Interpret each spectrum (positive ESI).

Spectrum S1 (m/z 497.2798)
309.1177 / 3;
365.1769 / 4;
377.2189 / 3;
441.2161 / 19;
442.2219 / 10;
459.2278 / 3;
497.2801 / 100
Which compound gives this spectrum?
The ion is C28H43NaO4P+. This ion alone may not settle the call. Elutes at 8.3 min.

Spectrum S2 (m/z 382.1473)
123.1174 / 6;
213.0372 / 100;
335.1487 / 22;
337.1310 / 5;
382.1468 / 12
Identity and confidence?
Best ion formula, uncertain: C16H25NNaO8+. Elutes at 6.3 min.
Annotated peaks: 123.1174 C9H15+; 213.0372 C7H10NaO6+; 382.1468 precursor

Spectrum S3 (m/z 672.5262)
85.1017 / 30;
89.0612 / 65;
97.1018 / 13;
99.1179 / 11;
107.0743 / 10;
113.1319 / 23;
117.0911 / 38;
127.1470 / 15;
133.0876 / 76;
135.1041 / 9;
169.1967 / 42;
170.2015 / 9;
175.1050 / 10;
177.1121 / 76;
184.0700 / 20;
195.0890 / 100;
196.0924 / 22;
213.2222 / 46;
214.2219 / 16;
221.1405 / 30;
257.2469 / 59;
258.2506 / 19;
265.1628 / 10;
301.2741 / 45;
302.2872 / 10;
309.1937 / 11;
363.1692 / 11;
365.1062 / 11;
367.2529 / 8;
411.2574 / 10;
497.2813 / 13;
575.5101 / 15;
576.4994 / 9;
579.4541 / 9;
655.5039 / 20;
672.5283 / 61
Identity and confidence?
Best ion formula, uncertain: C34H74NO11+. Likely class: Organooxygen compounds. Elutes at 8.3 min.
Annotated peaks: 85.1017 C6H13+; 97.1018 C7H13+; 99.1179 C7H15+; 113.1319 C8H17+; 117.0911 C6H13O2+; 177.1121 C8H17O4+; 195.0890 C10H13NO3+•; 213.2222 C14H29O+; 221.1405 C13H19NO2+•; 257.2469 C16H33O2+; 301.2741 C18H37O3+; 309.1937 C17H27NO4+•; 672.5283 precursor

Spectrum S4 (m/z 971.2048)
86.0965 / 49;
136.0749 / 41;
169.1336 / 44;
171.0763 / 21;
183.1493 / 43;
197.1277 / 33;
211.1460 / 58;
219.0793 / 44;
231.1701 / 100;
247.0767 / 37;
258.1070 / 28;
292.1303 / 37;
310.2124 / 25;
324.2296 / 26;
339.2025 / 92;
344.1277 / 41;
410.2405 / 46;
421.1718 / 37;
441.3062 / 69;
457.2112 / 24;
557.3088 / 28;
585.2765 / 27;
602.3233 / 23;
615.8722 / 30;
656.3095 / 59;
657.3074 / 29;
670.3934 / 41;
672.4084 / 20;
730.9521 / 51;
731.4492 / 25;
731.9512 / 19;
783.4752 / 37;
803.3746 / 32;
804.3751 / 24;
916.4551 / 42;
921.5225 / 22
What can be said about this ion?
Low-mass fragments fit 171.0763 C7H11N2O3+, 86.0965 C5H12N+. No formula scored well. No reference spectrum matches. Elutes at 5.6 min.

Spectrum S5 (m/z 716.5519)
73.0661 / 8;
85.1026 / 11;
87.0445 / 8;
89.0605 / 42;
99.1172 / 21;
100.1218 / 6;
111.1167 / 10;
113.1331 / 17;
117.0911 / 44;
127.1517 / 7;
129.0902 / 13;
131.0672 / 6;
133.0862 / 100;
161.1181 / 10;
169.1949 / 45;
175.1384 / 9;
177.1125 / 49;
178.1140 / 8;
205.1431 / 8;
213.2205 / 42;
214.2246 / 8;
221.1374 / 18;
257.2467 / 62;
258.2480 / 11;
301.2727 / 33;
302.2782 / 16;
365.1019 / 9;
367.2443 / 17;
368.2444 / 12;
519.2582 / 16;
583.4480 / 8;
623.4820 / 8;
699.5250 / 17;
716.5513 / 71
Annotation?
Ion C36H78NO12+, likely [M+NH4]+ of C36H74O12; structure open. Likely class: Organooxygen compounds. Elutes at 8.3 min.
Ranked candidates for C36H74O12 [M+NH4]+: CCCCCCCCCCCCOCCOCCOCCOCCOCCOCCOCCOCCOCCOCCOCCOCC: 30%; CCCCCCCCCCCCCCOCCOCCOCCOCCOCCOCCOCCOCCOCCOCCOCCO: 5%; not listed: 65%
Annotated peaks: 87.0445 C4H7O2+; 89.0605 C4H9O2+; 99.1172 C7H15+; 111.1167 C8H15+; 113.1331 C8H17+; 117.0911 C6H13O2+; 133.0862 C6H13O3+; 161.1181 C8H17O3+; 169.1949 C12H25+; 177.1125 C8H17O4+; 205.1431 C10H21O4+; 257.2467 C16H33O2+; 301.2727 C18H37O3+; 368.2444 C20H34NO5+; 699.5250 C36H75O12+ loss of NH3; 716.5513 precursor

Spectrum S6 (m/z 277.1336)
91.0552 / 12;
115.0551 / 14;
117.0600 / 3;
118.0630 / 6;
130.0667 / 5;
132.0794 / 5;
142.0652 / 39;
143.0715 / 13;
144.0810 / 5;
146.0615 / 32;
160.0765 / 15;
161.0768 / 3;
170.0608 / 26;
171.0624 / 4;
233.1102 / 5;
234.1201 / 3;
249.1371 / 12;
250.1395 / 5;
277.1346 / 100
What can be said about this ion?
Low-mass fragments fit 144.0810 C10H10N+, 142.0652 C10H8N+, 115.0551 C9H7+, 91.0552 C7H7+. No formula scored well. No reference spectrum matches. Elutes at 6.5 min.

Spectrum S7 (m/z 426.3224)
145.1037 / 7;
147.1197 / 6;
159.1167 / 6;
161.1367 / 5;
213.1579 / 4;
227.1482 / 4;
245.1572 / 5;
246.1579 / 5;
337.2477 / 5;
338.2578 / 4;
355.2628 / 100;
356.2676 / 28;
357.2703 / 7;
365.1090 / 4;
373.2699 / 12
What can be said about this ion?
Low-mass fragments fit 159.1167 C12H15+. No formula scored well. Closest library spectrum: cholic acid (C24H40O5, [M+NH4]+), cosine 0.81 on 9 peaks; too weak to name it. Elutes at 5.7 min.

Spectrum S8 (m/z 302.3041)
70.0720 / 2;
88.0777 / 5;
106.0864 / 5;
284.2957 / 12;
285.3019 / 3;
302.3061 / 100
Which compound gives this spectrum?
Ion C18H40NO2+, likely [M+H]+ of C18H39NO2; structure open. Elutes at 6.4 min.
Annotated peaks: 106.0864 C4H12NO2+; 284.2957 C18H38NO+ loss of H2O; 302.3061 precursor

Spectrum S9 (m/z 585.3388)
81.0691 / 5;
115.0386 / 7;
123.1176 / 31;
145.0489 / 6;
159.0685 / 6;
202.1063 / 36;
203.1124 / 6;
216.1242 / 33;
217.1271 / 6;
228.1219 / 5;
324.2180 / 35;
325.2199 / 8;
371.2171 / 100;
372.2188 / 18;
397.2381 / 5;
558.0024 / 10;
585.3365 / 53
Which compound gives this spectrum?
Low-mass fragments fit 123.1176 C9H15+, 115.0386 C5H7O3+. No formula scored well. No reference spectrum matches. Elutes at 5.7 min.

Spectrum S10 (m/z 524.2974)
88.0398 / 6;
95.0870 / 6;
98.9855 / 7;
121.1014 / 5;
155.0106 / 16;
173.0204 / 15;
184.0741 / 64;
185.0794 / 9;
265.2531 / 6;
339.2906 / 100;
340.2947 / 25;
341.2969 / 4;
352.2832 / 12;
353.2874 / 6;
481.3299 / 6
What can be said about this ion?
Tentatively the lipid LPS 18:1 (C24H46NO9P, [M+H]+). Elutes at 7.0 min.
Annotated peaks: 88.0398 C3H6NO2+; 121.1014 C9H13+; 155.0106 C3H8O5P+; 173.0204 C3H10O6P+; 184.0741 C5H15NO4P+; 265.2531 C18H33O+; 339.2906 C21H39O3+

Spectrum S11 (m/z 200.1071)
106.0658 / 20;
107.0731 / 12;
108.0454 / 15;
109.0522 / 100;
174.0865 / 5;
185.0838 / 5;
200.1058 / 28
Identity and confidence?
[M+H]+ of C13H13NO; a weak lead is 3-(4-methylanilino)phenol, Cc1ccc(Nc2cccc(O)c2)cc1 or something close to it. Likely class: Benzene and substituted derivatives. Elutes at 5.6 min.
Annotated peaks: 106.0658 C7H8N+ loss of C6H6O; 107.0731 C7H9N+•; 108.0454 C6H6NO+ loss of C7H8; 109.0522 C6H7NO+•; 200.1058 precursor

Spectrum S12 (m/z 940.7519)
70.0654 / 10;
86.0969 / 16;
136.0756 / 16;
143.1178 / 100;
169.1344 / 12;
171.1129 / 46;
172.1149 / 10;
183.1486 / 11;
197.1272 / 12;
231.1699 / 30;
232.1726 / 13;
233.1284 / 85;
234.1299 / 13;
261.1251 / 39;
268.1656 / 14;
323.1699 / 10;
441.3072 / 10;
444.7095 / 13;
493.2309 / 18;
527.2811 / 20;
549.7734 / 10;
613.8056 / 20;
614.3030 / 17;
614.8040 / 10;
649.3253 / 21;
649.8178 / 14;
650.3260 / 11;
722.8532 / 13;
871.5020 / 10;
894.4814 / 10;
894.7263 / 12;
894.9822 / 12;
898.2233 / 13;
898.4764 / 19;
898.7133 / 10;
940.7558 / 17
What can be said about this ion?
Low-mass fragments fit 169.1344 C9H17N2O+, 86.0969 C5H12N+, 70.0654 C4H8N+. No formula scored well. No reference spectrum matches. Elutes at 5.3 min.

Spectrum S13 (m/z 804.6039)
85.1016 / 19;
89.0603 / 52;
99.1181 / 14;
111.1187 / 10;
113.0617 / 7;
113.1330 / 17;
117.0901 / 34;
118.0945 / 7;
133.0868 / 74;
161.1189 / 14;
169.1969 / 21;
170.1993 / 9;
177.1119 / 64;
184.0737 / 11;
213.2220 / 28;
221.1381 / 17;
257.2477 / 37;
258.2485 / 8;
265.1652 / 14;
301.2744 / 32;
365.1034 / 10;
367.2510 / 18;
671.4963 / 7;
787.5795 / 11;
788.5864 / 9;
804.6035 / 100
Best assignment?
Best ion formula, uncertain: C40H86NO14+. Elutes at 8.2 min.
Annotated peaks: 85.1016 C6H13+; 89.0603 C4H9O2+; 113.1330 C8H17+; 133.0868 C6H13O3+; 177.1119 C8H17O4+; 184.0737 C9H12O4+•; 213.2220 C14H29O+; 221.1381 C10H21O5+; 257.2477 C16H33O2+; 265.1652 C12H25O6+; 301.2744 C18H37O3+; 367.2510 C24H33NO2+•; 671.4963 C34H71O12+; 787.5795 C40H83O14+ loss of NH3; 804.6035 precursor

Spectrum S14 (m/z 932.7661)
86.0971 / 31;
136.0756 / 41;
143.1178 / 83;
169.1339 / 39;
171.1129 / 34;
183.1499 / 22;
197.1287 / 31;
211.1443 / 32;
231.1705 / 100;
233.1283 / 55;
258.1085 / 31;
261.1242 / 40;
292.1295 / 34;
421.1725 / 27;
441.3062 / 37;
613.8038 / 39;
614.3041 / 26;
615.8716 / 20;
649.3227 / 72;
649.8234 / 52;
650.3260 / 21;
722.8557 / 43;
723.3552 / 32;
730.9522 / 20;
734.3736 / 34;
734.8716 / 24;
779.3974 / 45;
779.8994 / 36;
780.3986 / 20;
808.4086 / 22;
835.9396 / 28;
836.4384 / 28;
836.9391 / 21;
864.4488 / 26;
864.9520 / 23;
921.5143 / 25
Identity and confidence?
Low-mass fragments fit 169.1339 C9H17N2O+, 86.0971 C5H12N+. No formula scored well. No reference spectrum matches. Elutes at 5.4 min.

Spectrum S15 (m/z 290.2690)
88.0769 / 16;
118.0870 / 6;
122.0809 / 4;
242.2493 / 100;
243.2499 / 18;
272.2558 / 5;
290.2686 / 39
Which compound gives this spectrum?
Ion C16H36NO3+, likely [M+H]+ of C16H35NO3; structure open. Elutes at 5.8 min.
Ranked candidates for C16H35NO3 [M+H]+: N,N-bis(2-hydroxyethyl)dodecan-1-amine oxide, CCCCCCCCCCCC[N+]([O-])(CCO)CCO: 46%; not listed: 54%
Annotated peaks: 118.0870 C5H12NO2+; 122.0809 C4H12NO3+; 242.2493 C15H32NO+ loss of CH4O2; 290.2686 precursor

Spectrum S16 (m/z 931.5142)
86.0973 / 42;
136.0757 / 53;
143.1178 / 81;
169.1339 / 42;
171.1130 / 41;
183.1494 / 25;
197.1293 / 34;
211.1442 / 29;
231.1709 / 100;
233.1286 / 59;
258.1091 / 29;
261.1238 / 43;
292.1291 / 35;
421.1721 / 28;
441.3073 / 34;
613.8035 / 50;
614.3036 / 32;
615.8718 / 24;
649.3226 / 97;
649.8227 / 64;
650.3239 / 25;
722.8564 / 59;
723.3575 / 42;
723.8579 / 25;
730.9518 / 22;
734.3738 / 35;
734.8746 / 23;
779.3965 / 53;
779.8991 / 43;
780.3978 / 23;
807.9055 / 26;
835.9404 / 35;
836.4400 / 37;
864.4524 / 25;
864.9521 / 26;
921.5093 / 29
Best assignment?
Low-mass fragments fit 169.1339 C9H17N2O+, 86.0973 C5H12N+. No formula scored well. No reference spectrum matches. Elutes at 5.3 min.

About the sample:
Source given for the study: food metagenome
Acquired on: maXis
Sample: method: C18 RP-UHPLC, positive mode, Bruker maXis Impact; extract: ethanol extraction; material: cow milk, local, not pasteurized, etc. 2 day old; beverage category: milk_cow
Project: GFOP beverage
Tags: food, beverage
